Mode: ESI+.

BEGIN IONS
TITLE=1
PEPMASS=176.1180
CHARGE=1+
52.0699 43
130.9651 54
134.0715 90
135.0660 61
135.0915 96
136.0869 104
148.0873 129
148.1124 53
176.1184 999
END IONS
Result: Best ion formula, uncertain: C10H14N3+. Elutes at 708 s.
Annotated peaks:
m/z 176.1184 C10H14N3+ precursor
m/z 148.0873 C8H10N3+ (C2H4 lost)
m/z 136.0869 C7H10N3+ (C3H4 lost)
m/z 135.0915 C8H11N2+ (C2H3N lost)
m/z 134.0715 C7H8N3+ (C3H6 lost)

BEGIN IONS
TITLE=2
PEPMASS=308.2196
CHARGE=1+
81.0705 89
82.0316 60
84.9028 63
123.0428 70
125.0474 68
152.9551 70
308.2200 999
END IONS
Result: [M+Na]+ of C16H31NO3; a weak lead is Gly-C14:0, CCCCCCCCCCCCCC(=O)NCC(=O)O or something close to it. Elutes at 351 s.

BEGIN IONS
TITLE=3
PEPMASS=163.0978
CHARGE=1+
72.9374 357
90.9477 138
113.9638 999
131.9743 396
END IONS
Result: Best ion formula, uncertain: C8H11N4+. The call may need more than this one scan. Some main peaks are unassigned, so the spectrum may be mixed. Elutes at 718 s.

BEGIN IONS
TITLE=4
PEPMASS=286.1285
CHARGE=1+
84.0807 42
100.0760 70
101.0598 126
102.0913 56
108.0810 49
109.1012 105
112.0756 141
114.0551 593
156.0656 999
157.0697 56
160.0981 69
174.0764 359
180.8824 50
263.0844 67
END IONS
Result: Best ion formula, uncertain: C13H20NO6+. Elutes at 137 s.
Annotated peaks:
m/z 174.0764 C7H12NO4+
m/z 156.0656 C7H10NO3+
m/z 114.0551 C5H8NO2+
m/z 112.0756 C6H10NO+
m/z 109.1012 C8H13+
m/z 108.0810 C7H10N+
m/z 102.0913 C5H12NO+
m/z 101.0598 C5H9O2+
m/z 100.0760 C5H10NO+
m/z 84.0807 C5H10N+

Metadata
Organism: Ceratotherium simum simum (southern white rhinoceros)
MS platform: Q Exactive
Preparation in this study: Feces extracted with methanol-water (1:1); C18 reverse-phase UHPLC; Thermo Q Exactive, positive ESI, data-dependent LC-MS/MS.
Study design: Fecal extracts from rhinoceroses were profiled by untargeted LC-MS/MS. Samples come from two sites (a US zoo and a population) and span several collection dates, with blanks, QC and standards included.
Run details: extract: methanol-water (1:1); material: feces; health: healthy; latitude and longitude as deposited: 32.88 N, 117.23 W; method: C18 reverse phase, positive ESI, Q Exactive; setting: zoo; sex: female
Project: SD Zoo - Rhino fecal samples 2019
